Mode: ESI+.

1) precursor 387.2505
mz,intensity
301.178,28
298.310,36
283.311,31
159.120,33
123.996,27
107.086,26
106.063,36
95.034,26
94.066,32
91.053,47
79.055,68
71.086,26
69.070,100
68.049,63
Ion formula probably C22H36NaO4+. tR 6.1 min.

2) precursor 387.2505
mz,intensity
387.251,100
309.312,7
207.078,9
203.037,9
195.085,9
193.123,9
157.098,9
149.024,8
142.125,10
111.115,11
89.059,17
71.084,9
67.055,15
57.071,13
Ion formula probably C22H36NaO4+. tR 6.1 min.

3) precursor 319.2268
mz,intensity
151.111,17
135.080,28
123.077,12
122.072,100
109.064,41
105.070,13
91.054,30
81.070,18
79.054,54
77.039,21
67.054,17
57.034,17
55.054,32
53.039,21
C20H31O3+; most likely C20H30O3 as [M+H]+. No structure assigned. (p = 0.84). tR 6.1 min.
Peaks:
- 53.039 C4H5+
- 55.054 C4H7+
- 57.034 C3H5O+
- 67.054 C5H7+
- 77.039 C6H5+
- 79.054 C6H7+
- 81.070 C6H9+
- 91.054 C7H7+
- 105.070 C8H9+
- 109.064 C7H9O+
- 122.072 C8H10O+•
- 135.080 C9H11O+
- 151.111 C10H15O+

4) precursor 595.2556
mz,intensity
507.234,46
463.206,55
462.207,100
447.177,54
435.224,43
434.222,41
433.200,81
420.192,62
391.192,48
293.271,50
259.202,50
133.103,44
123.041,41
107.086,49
Mass differences fit C6H10O5 to 433.200. Fragments with one fitting formula: 107.086 C8H11+. tR 6.0 min.

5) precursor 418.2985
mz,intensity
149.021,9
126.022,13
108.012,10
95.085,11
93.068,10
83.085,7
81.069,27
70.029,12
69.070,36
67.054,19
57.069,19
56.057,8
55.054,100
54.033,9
Ion formula probably C22H44NO4S+. (p = 0.57). tR 6.1 min.
Peaks:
- 54.033 C3H4N+
- 55.054 C4H7+
- 57.069 C4H9+
- 67.054 C5H7+
- 69.070 C5H9+
- 70.029 C3H4NO+
- 81.069 C6H9+
- 83.085 C6H11+
- 95.085 C7H11+
- 108.012 C2H6NO2S+
- 126.022 C2H8NO3S+

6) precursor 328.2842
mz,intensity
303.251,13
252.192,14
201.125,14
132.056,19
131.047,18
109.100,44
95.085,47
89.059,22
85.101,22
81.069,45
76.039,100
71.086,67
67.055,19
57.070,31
[M+H]+ of C19H37NO3; a weak lead is Margaroylglycine, CCCCCCCCCCCCCCCCC(=O)NCC(=O)O or something close to it. Class: Carboxylic acids and derivatives. (p = 0.66). tR 6.0 min.
Candidates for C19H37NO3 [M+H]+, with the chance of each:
- Margaroylglycine, CCCCCCCCCCCCCCCCC(=O)NCC(=O)O 0.43
- other 0.57
Peaks:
- 57.070 C4H9+
- 67.055 C5H7+
- 71.086 C5H11+
- 76.039 C2H6NO2+
- 81.069 C6H9+
- 85.101 C6H13+
- 95.085 C7H11+
- 109.100 C8H13+

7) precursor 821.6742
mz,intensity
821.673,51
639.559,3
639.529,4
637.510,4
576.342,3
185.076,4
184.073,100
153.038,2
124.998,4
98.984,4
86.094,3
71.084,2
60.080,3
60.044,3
Ion formula probably C45H94N2O8P+. (p = 0.79). tR 6.1 min.
Peaks:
- 184.073 C5H15NO4P+
- 821.673 C45H94N2O8P+ precursor

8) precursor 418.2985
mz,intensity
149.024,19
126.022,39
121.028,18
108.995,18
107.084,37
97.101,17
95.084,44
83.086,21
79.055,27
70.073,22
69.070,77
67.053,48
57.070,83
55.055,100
A weak lead: FA 20:1 amide of taurine, C22H43NO4S, [M+H]+. (p = 0.54). tR 6.1 min.
Peaks:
- 55.055 C4H7+
- 57.070 C4H9+
- 67.053 C5H7+
- 69.070 C5H9+
- 79.055 C6H7+
- 83.086 C6H11+
- 97.101 C7H13+
- 108.995 C2H5O3S+
- 121.028 C7H5O2+
- 126.022 C2H8NO3S+

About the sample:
Sample origin: Tunicata
Mass spectrometer: 6545 Q-TOF LC/MS
Study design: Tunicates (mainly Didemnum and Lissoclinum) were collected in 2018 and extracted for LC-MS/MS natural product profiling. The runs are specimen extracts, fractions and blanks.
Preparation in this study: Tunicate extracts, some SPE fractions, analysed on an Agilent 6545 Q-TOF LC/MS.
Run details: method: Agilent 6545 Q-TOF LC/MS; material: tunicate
Data set: South African Tunicate 2018 collection in Algoa Bay
